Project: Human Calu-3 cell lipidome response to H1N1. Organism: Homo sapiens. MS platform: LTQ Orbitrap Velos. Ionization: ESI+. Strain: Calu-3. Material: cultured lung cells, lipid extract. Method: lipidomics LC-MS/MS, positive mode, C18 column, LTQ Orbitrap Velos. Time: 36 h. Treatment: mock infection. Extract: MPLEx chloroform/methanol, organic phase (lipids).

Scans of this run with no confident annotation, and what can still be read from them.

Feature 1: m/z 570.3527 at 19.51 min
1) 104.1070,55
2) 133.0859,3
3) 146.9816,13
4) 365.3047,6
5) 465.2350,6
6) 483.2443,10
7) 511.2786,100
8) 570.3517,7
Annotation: A weak lead: LPC 20:2, C28H54NO7P, [M+Na]+.
Peak formulas, by exact mass: 104.1070 C5H14NO+; 146.9816 C2H5NaO4P+; 365.3047 C23H41O3+; 511.2786 C25H45NaO7P+ loss of C3H9N; 570.3517 C28H54NNaO7P+ precursor

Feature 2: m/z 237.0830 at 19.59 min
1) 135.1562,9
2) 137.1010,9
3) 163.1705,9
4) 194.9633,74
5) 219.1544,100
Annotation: Probably not a sample metabolite as such: calcium adduct ion, CaC8H21O3S+. A better scan would help confirm this.

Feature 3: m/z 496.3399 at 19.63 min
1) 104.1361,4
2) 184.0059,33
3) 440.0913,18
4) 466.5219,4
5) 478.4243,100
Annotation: Ion formula C24H51NO7P+; adduct and structure open. A better scan would help confirm this. Much of the strong signal is not assigned to this ion.

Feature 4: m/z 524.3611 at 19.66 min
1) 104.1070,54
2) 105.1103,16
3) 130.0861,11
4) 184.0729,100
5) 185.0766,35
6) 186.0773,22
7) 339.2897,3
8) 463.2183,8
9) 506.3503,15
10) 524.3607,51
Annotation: Losses from the precursor: H2O to 506.3503. Fragments with one fitting formula: 130.0861 C6H12NO2+, 104.1070 C5H14NO+. No formula scored well. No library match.

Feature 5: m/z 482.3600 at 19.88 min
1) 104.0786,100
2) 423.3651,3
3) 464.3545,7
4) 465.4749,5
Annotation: Ion formula C24H53NO6P+; adduct and structure open. A better scan would help confirm this. Much of the strong signal is not assigned to this ion.

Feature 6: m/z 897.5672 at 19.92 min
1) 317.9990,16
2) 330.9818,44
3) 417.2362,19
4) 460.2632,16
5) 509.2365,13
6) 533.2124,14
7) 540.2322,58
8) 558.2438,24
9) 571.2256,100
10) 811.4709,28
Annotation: Tentative composition C42H88N2NaO12P2+. Another ion of the same compound would help confirm this.

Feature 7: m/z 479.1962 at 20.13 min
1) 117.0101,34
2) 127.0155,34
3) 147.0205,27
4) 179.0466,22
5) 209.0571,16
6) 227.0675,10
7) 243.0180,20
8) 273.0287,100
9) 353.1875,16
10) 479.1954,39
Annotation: Likely formula C21H36O8P2 ([M+H]+, ion C21H37O8P2+).
Structure candidates for C21H36O8P2 [M+H]+, most likely first: COP(=O)(OC)OCC1(CO)COP(Oc2ccc(C(C)(C)C)cc2C(C)(C)C)OC1 (in silico): 0.13; not listed: 0.87
Peak formulas, by exact mass: 127.0155 C2H8O4P+; 147.0205 C5H8O3P+; 179.0466 C6H12O4P+; 209.0571 C7H14O5P+; 243.0180 C6H13O6P2+; 273.0287 C7H15O7P2+; 353.1875 C19H30O4P+; 479.1954 C21H37O8P2+ precursor

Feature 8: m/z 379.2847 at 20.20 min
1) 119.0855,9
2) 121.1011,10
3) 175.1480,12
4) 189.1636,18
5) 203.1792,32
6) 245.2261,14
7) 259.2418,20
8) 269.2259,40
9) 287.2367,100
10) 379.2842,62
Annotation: Likely formula C23H38O4 ([M+H]+, ion C23H39O4+). Likely class: Glycerolipids.
Peak formulas, by exact mass: 119.0855 C9H11+; 121.1011 C9H13+; 175.1480 C13H19+; 189.1636 C14H21+; 203.1792 C15H23+; 245.2261 C18H29+; 259.2418 C19H31+; 269.2259 C20H29+; 287.2367 C20H31O+ loss of C3H8O3; 379.2842 C23H39O4+ precursor

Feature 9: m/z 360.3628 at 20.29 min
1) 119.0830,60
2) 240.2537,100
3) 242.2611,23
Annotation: Tentative composition C25H46N+.

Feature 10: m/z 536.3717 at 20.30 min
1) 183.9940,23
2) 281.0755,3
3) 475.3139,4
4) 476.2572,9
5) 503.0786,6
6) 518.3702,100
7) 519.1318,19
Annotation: Ion formula C27H55NO7P+; adduct and structure open. A better scan would help confirm this. Much of the strong signal is not assigned to this ion.

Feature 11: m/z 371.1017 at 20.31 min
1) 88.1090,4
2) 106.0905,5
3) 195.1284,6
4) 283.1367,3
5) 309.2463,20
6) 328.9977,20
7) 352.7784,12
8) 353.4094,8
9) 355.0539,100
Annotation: Likely siloxane background ion. A better scan would help confirm this.

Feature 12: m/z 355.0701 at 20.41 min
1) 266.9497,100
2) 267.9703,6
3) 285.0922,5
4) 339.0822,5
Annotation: Likely siloxane background ion. A better scan would help confirm this.

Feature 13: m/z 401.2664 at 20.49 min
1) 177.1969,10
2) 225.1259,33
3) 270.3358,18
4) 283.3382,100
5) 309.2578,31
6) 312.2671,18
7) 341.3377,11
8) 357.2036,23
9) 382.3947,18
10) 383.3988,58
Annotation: Ion formula C23H38NaO4+; adduct and structure open. Another ion of the same compound would help confirm this.

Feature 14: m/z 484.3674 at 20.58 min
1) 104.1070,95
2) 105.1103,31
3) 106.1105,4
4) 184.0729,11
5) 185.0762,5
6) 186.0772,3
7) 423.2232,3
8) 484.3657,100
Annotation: Probably LPC O-16:0, C24H52NO6P, as [M+H]+. The selected precursor is its M+2 isotope peak.

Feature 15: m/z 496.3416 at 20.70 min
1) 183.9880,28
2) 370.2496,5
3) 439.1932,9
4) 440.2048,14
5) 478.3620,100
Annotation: Ion formula C24H51NO7P+; adduct and structure open. A better scan would help confirm this. Much of the strong signal is not assigned to this ion.

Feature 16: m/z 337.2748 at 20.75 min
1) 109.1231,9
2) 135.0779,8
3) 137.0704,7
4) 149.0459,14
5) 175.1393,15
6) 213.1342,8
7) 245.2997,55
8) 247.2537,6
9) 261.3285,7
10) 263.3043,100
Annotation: Ion formula C21H37O3+; adduct and structure open. A better scan would help confirm this. Much of the strong signal is not assigned to this ion.

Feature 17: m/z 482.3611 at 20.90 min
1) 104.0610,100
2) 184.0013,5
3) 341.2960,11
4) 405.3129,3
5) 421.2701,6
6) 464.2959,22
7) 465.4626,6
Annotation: Ion formula C24H53NO6P+; adduct and structure open. A better scan would help confirm this.

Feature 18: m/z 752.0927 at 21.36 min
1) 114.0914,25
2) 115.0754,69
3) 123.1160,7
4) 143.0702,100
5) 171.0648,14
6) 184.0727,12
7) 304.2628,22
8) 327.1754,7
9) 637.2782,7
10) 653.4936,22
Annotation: Fragments with one fitting formula: 143.0702 C7H11O3+, 115.0754 C6H11O2+, 114.0914 C6H12NO+. No formula scored well. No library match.

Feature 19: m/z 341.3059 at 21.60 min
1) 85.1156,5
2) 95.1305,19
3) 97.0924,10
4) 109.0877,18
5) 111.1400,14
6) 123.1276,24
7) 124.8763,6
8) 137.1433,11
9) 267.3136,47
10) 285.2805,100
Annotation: Ion formula C21H41O3+; adduct and structure open. A better scan would help confirm this.

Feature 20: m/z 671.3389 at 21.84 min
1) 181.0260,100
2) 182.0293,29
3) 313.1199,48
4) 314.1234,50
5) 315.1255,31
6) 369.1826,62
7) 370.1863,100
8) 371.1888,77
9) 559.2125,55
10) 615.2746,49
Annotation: Losses from the precursor: C4H8 to 615.2746. No formula scored well. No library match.

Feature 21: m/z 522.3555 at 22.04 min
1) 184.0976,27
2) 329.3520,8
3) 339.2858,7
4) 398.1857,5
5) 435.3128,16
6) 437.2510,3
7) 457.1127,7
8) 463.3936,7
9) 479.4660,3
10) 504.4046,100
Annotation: Ion formula C26H53NO7P+; adduct and structure open. A better scan would help confirm this.

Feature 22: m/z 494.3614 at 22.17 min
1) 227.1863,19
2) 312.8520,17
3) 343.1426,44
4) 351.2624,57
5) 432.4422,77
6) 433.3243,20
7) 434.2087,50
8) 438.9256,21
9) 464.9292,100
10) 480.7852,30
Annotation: Ion formula C25H53NO6P+; adduct and structure open. A better scan would help confirm this.

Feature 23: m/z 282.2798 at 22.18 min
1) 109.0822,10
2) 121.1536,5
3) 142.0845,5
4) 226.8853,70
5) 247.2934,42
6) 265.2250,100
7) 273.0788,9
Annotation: Tentative composition C18H36NO+. Much of the strong signal is not assigned to this ion.

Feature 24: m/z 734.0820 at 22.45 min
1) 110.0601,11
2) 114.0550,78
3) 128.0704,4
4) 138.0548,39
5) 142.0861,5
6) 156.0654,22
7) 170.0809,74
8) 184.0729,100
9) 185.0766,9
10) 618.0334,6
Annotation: Fragments with one fitting formula: 170.0809 C8H12NO3+, 156.0654 C7H10NO3+, 138.0548 C7H8NO2+, 114.0550 C5H8NO2+, 110.0601 C6H8NO+. No formula scored well. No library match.

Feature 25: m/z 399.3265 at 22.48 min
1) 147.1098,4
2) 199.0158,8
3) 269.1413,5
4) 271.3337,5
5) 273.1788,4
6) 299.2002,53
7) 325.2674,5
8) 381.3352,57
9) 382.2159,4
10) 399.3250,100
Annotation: Ion formula C27H43O2+; adduct and structure open. A better scan would help confirm this.

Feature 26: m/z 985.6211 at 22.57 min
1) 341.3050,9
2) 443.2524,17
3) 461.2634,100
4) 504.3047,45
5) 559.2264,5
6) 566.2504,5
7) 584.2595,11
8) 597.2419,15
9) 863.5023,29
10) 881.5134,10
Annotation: A weak lead: LPE 18:0, C23H48NO7P, [2M+Na]+. Another ion of the same compound would help confirm this.
Peak formulas, by exact mass: 566.2504 C21H46NO12P2+; 584.2595 C21H48NO13P2+

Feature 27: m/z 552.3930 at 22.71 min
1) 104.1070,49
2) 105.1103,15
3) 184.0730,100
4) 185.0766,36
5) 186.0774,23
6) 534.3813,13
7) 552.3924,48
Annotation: Probably LPC 20:1, C28H56NO7P, as [M+H]+. The selected precursor is its M+2 isotope peak.

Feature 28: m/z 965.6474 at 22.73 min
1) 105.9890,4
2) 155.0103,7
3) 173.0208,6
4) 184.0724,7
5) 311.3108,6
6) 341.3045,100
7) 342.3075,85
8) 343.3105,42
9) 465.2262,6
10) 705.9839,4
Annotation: Tentative composition C46H97N2O14P2+. The selected precursor is its M+2 isotope peak.

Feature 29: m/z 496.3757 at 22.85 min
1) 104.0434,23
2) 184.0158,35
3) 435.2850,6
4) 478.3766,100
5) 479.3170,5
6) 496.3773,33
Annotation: Ion formula C25H55NO6P+; adduct and structure open. A better scan would help confirm this. Much of the strong signal is not assigned to this ion.

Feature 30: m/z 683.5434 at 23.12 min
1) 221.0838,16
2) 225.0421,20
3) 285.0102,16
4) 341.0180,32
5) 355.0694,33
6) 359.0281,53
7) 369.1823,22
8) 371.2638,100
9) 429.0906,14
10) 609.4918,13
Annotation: Likely siloxane background ion.

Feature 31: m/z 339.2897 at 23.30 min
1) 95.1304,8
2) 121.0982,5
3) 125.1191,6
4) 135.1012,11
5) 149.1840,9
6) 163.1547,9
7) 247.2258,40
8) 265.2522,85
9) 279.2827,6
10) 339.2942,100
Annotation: Fragments with one fitting formula: 163.1547 C6H19N4O+, 135.1012 C6H15O3+. Tentative formulas, best first: C21H39O3+ (34% of fragment height). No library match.

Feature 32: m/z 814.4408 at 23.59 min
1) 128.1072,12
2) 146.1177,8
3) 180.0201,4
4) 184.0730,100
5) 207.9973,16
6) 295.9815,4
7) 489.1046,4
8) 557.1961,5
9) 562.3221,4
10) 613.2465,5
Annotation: Fragments with one fitting formula: 146.1177 C7H16NO2+, 128.1072 C7H14NO+. No formula scored well. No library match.

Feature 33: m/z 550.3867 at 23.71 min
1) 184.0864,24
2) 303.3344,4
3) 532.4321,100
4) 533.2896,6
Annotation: Tentative composition C28H57NO7P+.

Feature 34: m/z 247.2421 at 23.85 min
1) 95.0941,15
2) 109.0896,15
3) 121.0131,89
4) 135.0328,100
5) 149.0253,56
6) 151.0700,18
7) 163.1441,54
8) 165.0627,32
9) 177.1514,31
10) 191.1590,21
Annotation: Ion formula C18H31+; adduct and structure open. A better scan would help confirm this. Much of the strong signal is not assigned to this ion.
